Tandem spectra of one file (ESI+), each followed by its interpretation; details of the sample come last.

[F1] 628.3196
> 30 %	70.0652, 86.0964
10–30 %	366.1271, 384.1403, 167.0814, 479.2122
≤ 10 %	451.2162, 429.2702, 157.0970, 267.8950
Small ions: 167.0814 C8H11N2O2+, 86.0964 C5H12N+, 70.0652 C4H8N+. No confident formula. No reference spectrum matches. Retention 279 s.

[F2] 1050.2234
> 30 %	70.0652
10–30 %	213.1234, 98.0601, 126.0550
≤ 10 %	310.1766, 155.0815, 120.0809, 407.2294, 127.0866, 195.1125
Small ions: 155.0815 C7H11N2O2+, 127.0866 C6H11N2O+, 126.0550 C6H8NO2+, 120.0809 C8H10N+, 98.0601 C5H8NO+, 70.0652 C4H8N+. No confident formula. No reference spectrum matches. Retention 280 s.

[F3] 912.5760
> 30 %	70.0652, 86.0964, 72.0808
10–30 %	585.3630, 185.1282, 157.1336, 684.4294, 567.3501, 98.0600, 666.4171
Small ions: 157.1336 C8H17N2O+, 98.0600 C5H8NO+, 86.0964 C5H12N+, 72.0808 C4H10N+, 70.0652 C4H8N+. No confident formula. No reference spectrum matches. Retention 297 s.

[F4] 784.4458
> 30 %	70.0652 [C4H8N+], 183.1492 [C10H19N2O+]
10–30 %	211.1440 [C11H19N2O2+], 524.3077, 86.0964 [C5H12N+], 310.2123 [C16H28N3O3+], 570.3513, 72.0808 [C4H10N+]
≤ 10 %	425.2393, 187.1082 [C8H15N2O3+]
C36H62N7O12+; most likely C36H61N7O12 as [M+H]+. No structure assigned. Retention 280 s.

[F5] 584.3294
> 30 %	70.0652 [C4H8N+]
10–30 %	429.2704 [C20H37N4O6+], 86.0963 [C5H12N+], 167.0815 [C8H11N2O2+], 322.1384 [C15H20N3O5+], 435.2224 [C21H31N4O6+], 157.0974 [C7H13N2O2+]
≤ 10 %	185.0920 [C8H13N2O3+], 280.1650 [C14H22N3O3+], 60.0446 [C2H6NO+]
Tentative composition C27H46N5O9+. Retention 292 s.

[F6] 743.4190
> 30 %	70.0651 [C4H8N+]
10–30 %	426.2229 [C20H32N3O7+], 525.2917, 313.1390 [C14H21N2O6+], 183.1492 [C10H19N2O+], 211.1441 [C11H19N2O2+]
≤ 10 %	86.0964 [C5H12N+], 72.0807 [C4H10N+], 310.2120 [C16H28N3O3+], 188.0917 [C8H14NO4+]
Tentative composition C34H59N6O12+. Retention 295 s.

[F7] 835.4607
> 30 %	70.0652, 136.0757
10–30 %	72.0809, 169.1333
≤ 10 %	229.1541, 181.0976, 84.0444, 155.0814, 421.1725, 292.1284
Small ions: 155.0814 C7H11N2O2+, 136.0757 C8H10NO+, 84.0444 C4H6NO+, 72.0809 C4H10N+, 70.0652 C4H8N+. No confident formula. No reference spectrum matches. Retention 282 s.

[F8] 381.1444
> 30 %	177.0546 [C10H9O3+], 145.0284 [C9H5O2+]
10–30 %	117.0333 [C8H5O+], 149.0600 [C9H9O2+]
≤ 10 %	89.0384 [C7H5+]
Likely COc1cc(C=CC(=O)NC(Cc2c[nH]c3ccccc23)C(=O)O)ccc1O or a close isomer (C21H20N2O5, [M+H]+). Retention 306 s.
Chance of each structure for C21H20N2O5 [M+H]+: 45% COc1cc(C=CC(=O)NC(Cc2c[nH]c3ccccc23)C(=O)O)ccc1O; 5% COc1cc(C=CC(=O)OC(=O)C(N)Cc2c[nH]c3ccccc23)ccc1O (in silico); 50% not listed

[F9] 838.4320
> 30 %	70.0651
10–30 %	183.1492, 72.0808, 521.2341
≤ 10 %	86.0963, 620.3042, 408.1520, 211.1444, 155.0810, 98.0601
Small ions: 86.0963 C5H12N+, 72.0808 C4H10N+, 70.0651 C4H8N+. No confident formula. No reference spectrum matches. Retention 290 s.

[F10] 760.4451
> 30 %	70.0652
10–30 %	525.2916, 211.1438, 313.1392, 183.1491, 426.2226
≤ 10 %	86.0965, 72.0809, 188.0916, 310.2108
Small ions: 86.0965 C5H12N+, 72.0809 C4H10N+, 70.0652 C4H8N+. No confident formula. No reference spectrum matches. Retention 296 s.

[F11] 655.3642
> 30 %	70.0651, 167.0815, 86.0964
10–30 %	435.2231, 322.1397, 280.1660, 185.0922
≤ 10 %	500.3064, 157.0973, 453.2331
Small ions: 167.0815 C8H11N2O2+, 157.0973 C7H13N2O2+, 86.0964 C5H12N+, 70.0651 C4H8N+. No confident formula. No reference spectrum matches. Retention 287 s.

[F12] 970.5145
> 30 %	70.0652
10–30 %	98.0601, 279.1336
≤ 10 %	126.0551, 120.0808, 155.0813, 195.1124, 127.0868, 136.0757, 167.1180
Small ions: 155.0813 C7H11N2O2+, 126.0551 C6H8NO2+, 120.0808 C8H10N+, 98.0601 C5H8NO+, 70.0652 C4H8N+. No confident formula. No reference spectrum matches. Retention 287 s.

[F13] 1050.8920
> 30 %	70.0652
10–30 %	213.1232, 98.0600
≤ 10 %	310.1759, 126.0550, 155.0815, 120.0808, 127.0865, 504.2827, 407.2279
Small ions: 155.0815 C7H11N2O2+, 127.0865 C6H11N2O+, 126.0550 C6H8NO2+, 120.0808 C8H10N+, 98.0600 C5H8NO+, 70.0652 C4H8N+. No confident formula. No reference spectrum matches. Retention 279 s.

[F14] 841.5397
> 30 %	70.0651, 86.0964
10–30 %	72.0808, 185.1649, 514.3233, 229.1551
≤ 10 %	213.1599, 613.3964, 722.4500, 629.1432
Small ions: 86.0964 C5H12N+, 72.0808 C4H10N+, 70.0651 C4H8N+. No confident formula. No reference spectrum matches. Retention 291 s.

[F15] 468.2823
> 30 %	70.0651 [C4H8N+], 172.1079 [C7H14N3O2+], 86.0963 [C5H12N+]
≤ 10 %	155.0814 [C7H11N2O2+], 280.0956, 156.0238, 56.0696, 56.0032
Tentative composition C22H38N5O6+. Retention 301 s.

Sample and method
Organism or sample type: Homo sapiens
MS platform: Q Exactive
Sample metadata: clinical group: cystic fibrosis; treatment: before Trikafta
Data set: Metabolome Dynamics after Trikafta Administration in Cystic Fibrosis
